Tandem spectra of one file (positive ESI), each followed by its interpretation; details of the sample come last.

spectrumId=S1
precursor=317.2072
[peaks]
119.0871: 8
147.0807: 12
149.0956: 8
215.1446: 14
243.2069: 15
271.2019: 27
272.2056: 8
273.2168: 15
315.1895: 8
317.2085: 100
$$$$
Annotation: The ion is C20H29O3+. This scan alone may not settle the call. It comes off at 276 s.

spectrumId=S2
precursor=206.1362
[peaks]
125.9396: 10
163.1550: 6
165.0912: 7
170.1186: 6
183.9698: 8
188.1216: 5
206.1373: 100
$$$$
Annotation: The ion is C9H20NO4+. This scan alone may not settle the call. It comes off at 267 s.

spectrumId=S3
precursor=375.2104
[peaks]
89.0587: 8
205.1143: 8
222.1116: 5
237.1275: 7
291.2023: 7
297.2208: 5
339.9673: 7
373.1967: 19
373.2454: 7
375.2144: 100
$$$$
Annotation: The ion is C20H32NaO5+. This ion alone may not settle the call. It comes off at 272 s.

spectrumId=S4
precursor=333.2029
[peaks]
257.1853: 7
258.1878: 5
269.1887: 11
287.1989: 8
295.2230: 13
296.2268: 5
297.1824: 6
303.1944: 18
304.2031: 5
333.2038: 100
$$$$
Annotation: The ion is C20H29O4+. This scan alone may not settle the call. It comes off at 265 s.

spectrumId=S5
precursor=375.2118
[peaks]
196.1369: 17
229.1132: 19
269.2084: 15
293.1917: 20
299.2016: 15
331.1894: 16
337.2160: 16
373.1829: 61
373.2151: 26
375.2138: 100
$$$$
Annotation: The ion is C20H32NaO5+. This ion alone may not settle the call. It comes off at 276 s.

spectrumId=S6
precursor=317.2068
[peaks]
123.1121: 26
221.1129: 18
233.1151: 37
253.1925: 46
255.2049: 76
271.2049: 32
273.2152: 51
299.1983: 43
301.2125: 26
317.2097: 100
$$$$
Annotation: Ion formula probably C20H29O3+. This scan alone may not settle the call. It comes off at 268 s.

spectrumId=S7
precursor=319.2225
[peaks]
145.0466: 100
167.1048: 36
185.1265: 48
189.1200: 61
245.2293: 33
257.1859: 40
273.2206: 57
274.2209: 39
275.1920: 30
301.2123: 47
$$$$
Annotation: Ion formula probably C20H31O3+. This scan alone may not settle the call. Some main peaks are unassigned, so the spectrum may be mixed. It comes off at 274 s.

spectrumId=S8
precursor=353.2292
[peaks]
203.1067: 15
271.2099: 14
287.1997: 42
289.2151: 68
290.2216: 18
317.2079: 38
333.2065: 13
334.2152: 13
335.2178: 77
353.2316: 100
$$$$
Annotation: Ion C20H33O5+, likely [M+H]+ of C20H32O5; structure open. This scan alone may not settle the call. It comes off at 268 s.
Annotated peaks: 353.2316 = C20H33O5+ (precursor); 335.2178 = C20H31O4+ (H2O lost); 317.2079 = C20H29O3+ (2 H2O lost); 289.2151 = C19H29O2+ (CH2O2 + H2O lost); 287.1997 = C19H27O2+ (CH6O3 lost)

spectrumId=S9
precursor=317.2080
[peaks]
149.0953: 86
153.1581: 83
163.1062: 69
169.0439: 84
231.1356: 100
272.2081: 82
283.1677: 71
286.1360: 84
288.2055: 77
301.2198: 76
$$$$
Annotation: The ion is C20H29O3+. This scan alone may not settle the call. It comes off at 271 s.

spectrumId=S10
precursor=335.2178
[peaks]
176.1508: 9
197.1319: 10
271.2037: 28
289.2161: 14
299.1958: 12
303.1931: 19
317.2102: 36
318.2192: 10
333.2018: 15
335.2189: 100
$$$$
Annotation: The ion is C20H31O4+. This scan alone may not settle the call. It comes off at 275 s.
Annotated peaks: 335.2189 = C20H31O4+ (precursor); 317.2102 = C20H29O3+ (H2O lost); 303.1931 = C19H27O3+ (CH4O lost); 289.2161 = C19H29O2+ (CH2O2 lost); 271.2037 = C19H27O+ (CH2O2 + H2O lost)

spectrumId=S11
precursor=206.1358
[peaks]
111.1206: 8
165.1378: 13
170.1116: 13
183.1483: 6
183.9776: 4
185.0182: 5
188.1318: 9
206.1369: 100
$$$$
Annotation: Ion formula probably C9H20NO4+. This scan alone may not settle the call. It comes off at 264 s.

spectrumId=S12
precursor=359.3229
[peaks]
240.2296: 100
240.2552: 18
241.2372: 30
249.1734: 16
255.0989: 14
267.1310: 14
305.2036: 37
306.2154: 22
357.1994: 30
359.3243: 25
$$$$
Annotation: Ion formula probably C20H43N2O3+. This scan alone may not settle the call. It comes off at 271 s.

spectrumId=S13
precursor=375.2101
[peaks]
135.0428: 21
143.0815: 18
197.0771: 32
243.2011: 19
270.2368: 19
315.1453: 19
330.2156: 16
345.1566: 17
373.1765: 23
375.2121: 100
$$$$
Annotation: The ion is C20H32NaO5+. This ion alone may not settle the call. It comes off at 274 s.

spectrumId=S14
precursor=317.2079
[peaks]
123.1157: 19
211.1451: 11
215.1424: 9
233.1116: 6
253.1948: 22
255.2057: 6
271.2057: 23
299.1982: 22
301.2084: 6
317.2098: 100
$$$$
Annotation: Ion formula probably C20H29O3+. It comes off at 269 s.
Annotated peaks: 299.1982 = C20H27O2+ (H2O lost); 271.2057 = C19H27O+ (CH2O2 lost); 253.1948 = C19H25+ (CH2O2 + H2O lost); 215.1424 = C15H19O+; 123.1157 = C9H15+

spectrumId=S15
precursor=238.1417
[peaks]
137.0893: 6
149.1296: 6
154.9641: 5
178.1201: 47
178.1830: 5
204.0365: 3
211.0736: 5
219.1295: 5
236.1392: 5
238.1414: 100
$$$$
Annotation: Ion formula probably C13H20NO3+. This scan alone may not settle the call. It comes off at 264 s.

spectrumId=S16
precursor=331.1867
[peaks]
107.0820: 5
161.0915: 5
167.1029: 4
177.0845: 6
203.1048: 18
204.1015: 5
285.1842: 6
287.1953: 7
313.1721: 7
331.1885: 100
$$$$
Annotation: The ion is C20H27O4+. This scan alone may not settle the call. It comes off at 262 s.

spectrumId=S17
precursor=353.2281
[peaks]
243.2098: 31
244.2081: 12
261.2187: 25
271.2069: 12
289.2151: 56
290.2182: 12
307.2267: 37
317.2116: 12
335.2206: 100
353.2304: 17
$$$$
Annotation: Ion C20H33O5+, likely [M+H]+ of C20H32O5; structure open. This scan alone may not settle the call. It comes off at 270 s.
Annotated peaks: 353.2304 = C20H33O5+ (precursor); 335.2206 = C20H31O4+ (H2O lost); 317.2116 = C20H29O3+ (2 H2O lost); 307.2267 = C19H31O3+ (CH2O2 lost); 289.2151 = C19H29O2+ (CH2O2 + H2O lost); 271.2069 = C19H27O+ (CH6O4 lost); 261.2187 = C18H29O+ (C2H4O4 lost); 243.2098 = C18H27+

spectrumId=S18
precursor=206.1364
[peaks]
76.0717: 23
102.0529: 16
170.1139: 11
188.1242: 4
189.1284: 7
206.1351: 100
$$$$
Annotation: Losses from the precursor: H2O to 188.1242, 2 H2O to 170.1139. Fragments with one fitting formula: 102.0529 C4H8NO2+. No formula scored well. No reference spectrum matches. It comes off at 265 s.

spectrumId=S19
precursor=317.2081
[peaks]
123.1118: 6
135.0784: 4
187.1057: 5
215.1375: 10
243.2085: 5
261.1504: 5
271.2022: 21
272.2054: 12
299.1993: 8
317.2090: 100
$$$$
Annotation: The ion is C20H29O3+. This scan alone may not settle the call. It comes off at 275 s.

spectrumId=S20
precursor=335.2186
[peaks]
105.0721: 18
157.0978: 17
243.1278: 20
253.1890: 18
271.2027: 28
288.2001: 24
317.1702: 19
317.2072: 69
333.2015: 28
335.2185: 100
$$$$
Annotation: The ion is C20H31O4+. This scan alone may not settle the call. It comes off at 268 s.

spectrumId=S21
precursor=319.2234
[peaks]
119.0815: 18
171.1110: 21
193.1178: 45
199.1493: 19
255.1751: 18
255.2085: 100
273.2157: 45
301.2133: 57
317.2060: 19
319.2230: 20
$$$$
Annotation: Ion formula probably C20H31O3+. It comes off at 267 s.

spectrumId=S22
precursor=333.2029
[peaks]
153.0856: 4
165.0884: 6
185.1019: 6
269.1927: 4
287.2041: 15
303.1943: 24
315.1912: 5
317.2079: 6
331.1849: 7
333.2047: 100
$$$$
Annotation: The ion is C20H29O4+. This scan alone may not settle the call. It comes off at 264 s.

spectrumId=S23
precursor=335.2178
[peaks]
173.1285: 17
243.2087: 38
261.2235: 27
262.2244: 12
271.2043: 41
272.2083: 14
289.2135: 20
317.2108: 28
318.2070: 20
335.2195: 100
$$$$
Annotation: The ion is C20H31O4+. This scan alone may not settle the call. It comes off at 271 s.

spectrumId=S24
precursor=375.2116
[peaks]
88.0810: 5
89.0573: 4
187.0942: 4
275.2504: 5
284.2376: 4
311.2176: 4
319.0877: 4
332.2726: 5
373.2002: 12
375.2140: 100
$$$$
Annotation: Ion formula probably C20H32NaO5+. This ion alone may not settle the call. It comes off at 271 s.

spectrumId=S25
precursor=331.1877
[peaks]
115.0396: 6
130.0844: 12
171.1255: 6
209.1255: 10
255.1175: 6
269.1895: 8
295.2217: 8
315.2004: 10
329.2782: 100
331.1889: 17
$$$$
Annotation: Ion formula probably C20H27O4+. This scan alone may not settle the call. Some main peaks are unassigned, so the spectrum may be mixed. It comes off at 276 s.

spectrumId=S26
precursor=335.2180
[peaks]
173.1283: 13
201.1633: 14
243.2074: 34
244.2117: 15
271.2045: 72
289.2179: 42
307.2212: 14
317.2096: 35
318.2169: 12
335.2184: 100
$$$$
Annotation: Ion formula probably C20H31O4+. It comes off at 269 s.
Annotated peaks: 335.2184 = C20H31O4+ (precursor); 317.2096 = C20H29O3+ (H2O lost); 289.2179 = C19H29O2+ (CH2O2 lost); 271.2045 = C19H27O+ (CH2O2 + H2O lost); 201.1633 = C15H21+

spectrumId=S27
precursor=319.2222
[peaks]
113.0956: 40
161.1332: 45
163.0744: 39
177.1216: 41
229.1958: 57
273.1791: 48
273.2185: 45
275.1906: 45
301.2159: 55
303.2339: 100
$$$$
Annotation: Losses from the precursor: CH2O2 to 273.2185, C2H6O to 273.1791. No formula scored well. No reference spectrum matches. It comes off at 266 s.

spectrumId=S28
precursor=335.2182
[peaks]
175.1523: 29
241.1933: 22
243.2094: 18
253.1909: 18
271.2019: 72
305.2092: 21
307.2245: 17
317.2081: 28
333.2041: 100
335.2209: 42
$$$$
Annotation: The ion is C20H31O4+. This scan alone may not settle the call. It comes off at 277 s.

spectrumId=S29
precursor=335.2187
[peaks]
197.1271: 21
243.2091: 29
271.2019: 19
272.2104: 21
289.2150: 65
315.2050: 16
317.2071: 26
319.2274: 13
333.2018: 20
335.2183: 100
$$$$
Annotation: Ion formula probably C20H31O4+. It comes off at 272 s.

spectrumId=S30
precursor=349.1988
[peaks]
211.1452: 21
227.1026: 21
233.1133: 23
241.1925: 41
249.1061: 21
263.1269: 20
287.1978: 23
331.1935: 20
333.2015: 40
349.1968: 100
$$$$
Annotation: Ion formula probably C20H29O5+. This scan alone may not settle the call. Some main peaks are unassigned, so the spectrum may be mixed. It comes off at 270 s.

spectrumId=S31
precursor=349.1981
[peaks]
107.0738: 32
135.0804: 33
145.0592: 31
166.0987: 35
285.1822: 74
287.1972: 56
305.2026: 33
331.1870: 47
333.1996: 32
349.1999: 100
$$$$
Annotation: Ion formula probably C20H29O5+. This scan alone may not settle the call. It comes off at 275 s.

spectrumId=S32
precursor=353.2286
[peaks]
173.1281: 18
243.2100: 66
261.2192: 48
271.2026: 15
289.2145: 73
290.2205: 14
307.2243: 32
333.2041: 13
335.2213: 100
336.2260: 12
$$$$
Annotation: Ion formula probably C20H33O5+. It comes off at 271 s.
Annotated peaks: 335.2213 = C20H31O4+ (H2O lost); 307.2243 = C19H31O3+ (CH2O2 lost); 289.2145 = C19H29O2+ (CH2O2 + H2O lost); 271.2026 = C19H27O+ (CH6O4 lost); 261.2192 = C18H29O+ (C2H4O4 lost); 243.2100 = C18H27+

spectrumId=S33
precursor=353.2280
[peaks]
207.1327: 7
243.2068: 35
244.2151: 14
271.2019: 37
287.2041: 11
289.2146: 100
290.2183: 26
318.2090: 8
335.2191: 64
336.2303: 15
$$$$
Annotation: Ion C20H33O5+, likely [M+H]+ of C20H32O5; structure open. This scan alone may not settle the call. It comes off at 273 s.
Annotated peaks: 335.2191 = C20H31O4+ (H2O lost); 289.2146 = C19H29O2+ (CH2O2 + H2O lost)

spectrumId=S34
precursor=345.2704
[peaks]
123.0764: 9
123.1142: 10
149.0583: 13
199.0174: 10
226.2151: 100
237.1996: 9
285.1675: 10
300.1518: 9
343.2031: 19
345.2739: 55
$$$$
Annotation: [M+H]+ of C18H36N2O4; a weak lead is CCCCCCCCCCCC(=O)NCCN(CCO)CC(=O)O or something close to it. This scan alone may not settle the call. It comes off at 274 s.
Annotated peaks: 345.2739 = C18H37N2O4+ (precursor); 226.2151 = C14H28NO+; 149.0583 = C9H9O2+; 123.0764 = C3H11N2O3+
Structure candidates for C18H36N2O4 [M+H]+, most likely first: CCCCCCCCCCCC(=O)NCCN(CCO)CC(=O)O, p=0.63; not listed, p=0.37

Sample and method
Species: Homo sapiens
Acquired on: maXis
Study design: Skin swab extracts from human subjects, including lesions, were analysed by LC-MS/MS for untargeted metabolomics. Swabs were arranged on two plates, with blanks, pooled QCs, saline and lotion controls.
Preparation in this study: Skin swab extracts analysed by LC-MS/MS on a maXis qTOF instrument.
Material: skin swab extract
Study: skin swabs
